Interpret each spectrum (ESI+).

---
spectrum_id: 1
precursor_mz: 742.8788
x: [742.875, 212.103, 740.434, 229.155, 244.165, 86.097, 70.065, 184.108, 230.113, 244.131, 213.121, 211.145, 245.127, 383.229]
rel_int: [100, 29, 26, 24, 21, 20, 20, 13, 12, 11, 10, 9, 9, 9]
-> By mass alone: 86.097 C5H12N+, 70.065 C4H8N+. Often a marker: 86.097 (leucine or isoleucine immonium), 70.065 (proline immonium); isomers are possible. tR 6.1 min.

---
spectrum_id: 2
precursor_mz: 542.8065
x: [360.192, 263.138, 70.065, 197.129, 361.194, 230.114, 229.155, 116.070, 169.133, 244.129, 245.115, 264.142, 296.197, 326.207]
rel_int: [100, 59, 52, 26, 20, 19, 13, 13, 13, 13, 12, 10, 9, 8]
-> By mass alone: 169.133 C9H17N2O+, 116.070 C5H10NO2+, 70.065 C4H8N+. Often a marker: 70.065 (proline immonium); isomers are possible. tR 6.1 min.

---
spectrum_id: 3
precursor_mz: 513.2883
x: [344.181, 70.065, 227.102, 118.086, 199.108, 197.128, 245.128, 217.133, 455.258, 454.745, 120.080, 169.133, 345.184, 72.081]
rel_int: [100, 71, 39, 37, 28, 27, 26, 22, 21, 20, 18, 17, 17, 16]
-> By mass alone: 120.080 C8H10N+, 118.086 C5H12NO2+, 72.081 C4H10N+, 70.065 C4H8N+. Often a marker: 120.080 (phenylalanine immonium), 70.065 (proline immonium); isomers are possible. tR 6.2 min.

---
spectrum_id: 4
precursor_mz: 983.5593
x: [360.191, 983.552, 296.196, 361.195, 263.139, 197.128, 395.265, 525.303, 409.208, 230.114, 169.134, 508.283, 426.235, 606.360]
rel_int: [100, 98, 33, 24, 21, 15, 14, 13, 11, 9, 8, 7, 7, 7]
annotation: ["C19H26N3O4+", "precursor", "C15H26N3O3+", null, "C14H19N2O3+", "C10H17N2O2+", null, null, null, "C10H12N7+", "C9H17N2O+", null, null, null]
-> Ion C48H75N10O12+, likely [M+H]+ of C48H74N10O12; structure open. tR 6.1 min.

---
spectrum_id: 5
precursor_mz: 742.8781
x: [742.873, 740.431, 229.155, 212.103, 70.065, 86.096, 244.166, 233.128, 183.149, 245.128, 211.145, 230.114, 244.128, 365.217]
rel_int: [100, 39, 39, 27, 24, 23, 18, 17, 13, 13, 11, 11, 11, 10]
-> By mass alone: 86.096 C5H12N+, 70.065 C4H8N+. Often a marker: 86.096 (leucine or isoleucine immonium), 70.065 (proline immonium); isomers are possible. tR 6.2 min.

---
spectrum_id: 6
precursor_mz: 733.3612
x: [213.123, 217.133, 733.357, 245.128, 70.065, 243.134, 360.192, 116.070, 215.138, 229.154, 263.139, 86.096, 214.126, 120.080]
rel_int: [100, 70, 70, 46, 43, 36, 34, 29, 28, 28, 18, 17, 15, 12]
annotation: ["C10H17N2O3+", "C13H17N2O+", "precursor", "C14H17N2O2+", "C4H8N+", "C11H19N2O4+", null, "C5H10NO2+", "C10H19N2O3+", "C11H21N2O3+", "C14H19N2O3+", "C5H12N+", null, "C8H10N+"]
-> Ion C35H53N6O9S+, likely [M+H]+ of C35H52N6O9S; structure open. A better scan would help confirm this. tR 6.2 min.

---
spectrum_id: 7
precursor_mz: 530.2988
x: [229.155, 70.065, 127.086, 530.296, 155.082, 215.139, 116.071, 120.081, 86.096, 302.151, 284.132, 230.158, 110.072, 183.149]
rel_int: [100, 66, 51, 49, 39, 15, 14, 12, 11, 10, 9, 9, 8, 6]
annotation: ["C11H21N2O3+", "C4H8N+", "C6H11N2O+", "precursor", "C7H11N2O2+", "C10H19N2O3+", "C5H10NO2+", "C8H10N+", "C5H12N+", null, null, null, "C5H8N3+", "C10H19N2O+"]
-> [M+H]+ of C27H39N5O6; a weak lead is CCC(C)C(NC(=O)C1CCCN1C(=O)C(Cc1ccccc1)NC(=O)C1CCCN1C(=O)CN)C(=O)O or something close to it. Class: Polypeptides. tR 6.1 min.
Ranked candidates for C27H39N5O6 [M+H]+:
  CCC(C)C(NC(=O)C1CCCN1C(=O)C(Cc1ccccc1)NC(=O)C1CCCN1C(=O)CN)C(=O)O 0.41
  CC(C)CC(NC(=O)C1CCCN1C(=O)C(Cc1ccccc1)NC(=O)C1CCCN1C(=O)CN)C(=O)O 0.18
  not listed 0.41

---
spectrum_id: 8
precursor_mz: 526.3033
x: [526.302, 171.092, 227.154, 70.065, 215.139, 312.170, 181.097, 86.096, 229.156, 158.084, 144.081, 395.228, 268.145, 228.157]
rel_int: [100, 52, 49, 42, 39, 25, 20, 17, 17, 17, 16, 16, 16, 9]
annotation: ["precursor", "C11H11N2+", "C15H19N2+", "C4H8N+", "C10H19N2O3+", "C18H22N3O2+", "C9H13N2O2+", "C5H12N+", null, "C10H10N2+•", "C10H10N+", "C19H31N4O5+ loss of C9H9N", "C16H18N3O+", null]
-> Best ion formula, uncertain: C28H40N5O5+. tR 6.1 min.
Ranked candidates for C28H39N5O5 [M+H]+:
  CC(C)CC1NC(C(=O)NCC(=O)N2CCCC2C(=O)NC(C(=O)O)C(C)C)Cc2c[nH]c3cccc1c23 (in silico) 0.11
  not listed 0.89

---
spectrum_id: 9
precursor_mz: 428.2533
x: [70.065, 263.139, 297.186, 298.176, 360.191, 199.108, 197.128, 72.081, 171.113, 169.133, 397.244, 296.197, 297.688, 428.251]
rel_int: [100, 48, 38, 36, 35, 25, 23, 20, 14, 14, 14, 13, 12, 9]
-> By mass alone: 171.113 C8H15N2O2+, 169.133 C9H17N2O+, 72.081 C4H10N+, 70.065 C4H8N+. Often a marker: 70.065 (proline immonium); isomers are possible. tR 6.1 min.

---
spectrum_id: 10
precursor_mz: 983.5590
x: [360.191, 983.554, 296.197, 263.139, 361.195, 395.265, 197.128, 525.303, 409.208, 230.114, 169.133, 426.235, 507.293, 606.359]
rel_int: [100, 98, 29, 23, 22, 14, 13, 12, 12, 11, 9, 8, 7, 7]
annotation: ["C19H26N3O4+", "precursor", "C15H26N3O3+", "C14H19N2O3+", null, null, "C10H17N2O2+", null, null, null, "C9H17N2O+", null, null, null]
-> Ion C48H75N10O12+, likely [M+H]+ of C48H74N10O12; structure open. tR 6.1 min.

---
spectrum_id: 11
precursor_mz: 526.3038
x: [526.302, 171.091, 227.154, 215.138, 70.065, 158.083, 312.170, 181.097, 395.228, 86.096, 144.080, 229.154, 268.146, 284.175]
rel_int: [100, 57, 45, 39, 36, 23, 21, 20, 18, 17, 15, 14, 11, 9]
annotation: ["precursor", "C11H11N2+", "C15H19N2+", "C10H19N2O3+", "C4H8N+", "C10H10N2+•", "C18H22N3O2+", "C9H13N2O2+", "C19H31N4O5+ loss of C9H9N", "C5H12N+", "C10H10N+", "C11H21N2O3+", "C18H20O2+•", "C17H22N3O+"]
-> Best ion formula, uncertain: C28H40N5O5+. tR 6.2 min.
Ranked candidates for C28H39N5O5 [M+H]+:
  CC(C)CC1NC(C(=O)NCC(=O)N2CCCC2C(=O)NC(C(=O)O)C(C)C)Cc2c[nH]c3cccc1c23 (in silico) 0.11
  not listed 0.89

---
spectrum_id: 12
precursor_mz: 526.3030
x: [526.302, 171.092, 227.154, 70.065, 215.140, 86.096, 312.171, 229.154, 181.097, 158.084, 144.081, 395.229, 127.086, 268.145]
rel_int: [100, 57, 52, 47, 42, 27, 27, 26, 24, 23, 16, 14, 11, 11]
annotation: ["precursor", "C11H11N2+", "C15H19N2+", "C4H8N+", null, "C5H12N+", "C18H22N3O2+", "C11H21N2O3+", "C9H13N2O2+", "C10H10N2+•", "C10H10N+", "C19H31N4O5+ loss of C9H9N", "C6H11N2O+", "C16H18N3O+"]
-> Best ion formula, uncertain: C28H40N5O5+. tR 6.1 min.
Ranked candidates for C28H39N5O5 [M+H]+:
  CC(C)CC1NC(C(=O)NCC(=O)N2CCCC2C(=O)NC(C(=O)O)C(C)C)Cc2c[nH]c3cccc1c23 (in silico) 0.11
  not listed 0.89

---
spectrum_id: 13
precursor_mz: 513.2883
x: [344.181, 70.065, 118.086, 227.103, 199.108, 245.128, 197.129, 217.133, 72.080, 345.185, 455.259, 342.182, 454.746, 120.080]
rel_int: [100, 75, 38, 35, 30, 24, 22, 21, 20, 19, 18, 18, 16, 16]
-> By mass alone: 120.080 C8H10N+, 118.086 C5H12NO2+, 72.080 C4H10N+, 70.065 C4H8N+. Often a marker: 120.080 (phenylalanine immonium), 70.065 (proline immonium); isomers are possible. tR 6.1 min.

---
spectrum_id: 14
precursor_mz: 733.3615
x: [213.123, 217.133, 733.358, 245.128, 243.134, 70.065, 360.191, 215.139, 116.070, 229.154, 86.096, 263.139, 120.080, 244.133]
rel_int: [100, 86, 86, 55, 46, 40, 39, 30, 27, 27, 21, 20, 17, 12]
annotation: ["C10H17N2O3+", "C13H17N2O+", "precursor", "C14H17N2O2+", "C11H19N2O4+", "C4H8N+", null, "C10H19N2O3+", "C5H10NO2+", "C11H21N2O3+", "C5H12N+", "C14H19N2O3+", "C8H10N+", "C15H18NO2+"]
-> Ion C35H53N6O9S+, likely [M+H]+ of C35H52N6O9S; structure open. Class: Polypeptides. tR 6.2 min.

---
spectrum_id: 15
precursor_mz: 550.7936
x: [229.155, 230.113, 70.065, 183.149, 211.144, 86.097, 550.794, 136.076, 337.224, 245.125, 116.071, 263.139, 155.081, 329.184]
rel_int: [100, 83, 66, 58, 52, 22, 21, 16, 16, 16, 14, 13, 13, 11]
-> By mass alone: 155.081 C7H11N2O2+, 136.076 C8H10NO+, 86.097 C5H12N+, 70.065 C4H8N+. Often a marker: 136.076 (tyrosine immonium), 86.097 (leucine or isoleucine immonium), 70.065 (proline immonium); isomers are possible. tR 6.2 min.

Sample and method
Organism or sample type: Burkholderia
Instrument: impact
Preparation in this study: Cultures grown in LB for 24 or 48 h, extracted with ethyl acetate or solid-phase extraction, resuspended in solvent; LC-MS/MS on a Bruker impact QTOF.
Sample metadata: extract: solid-phase extraction; strain: Burkholderia cenocepacia K56-2; genotype: wild type; medium: LB
Study: Burkholderia trimethoprim LB
MassIVE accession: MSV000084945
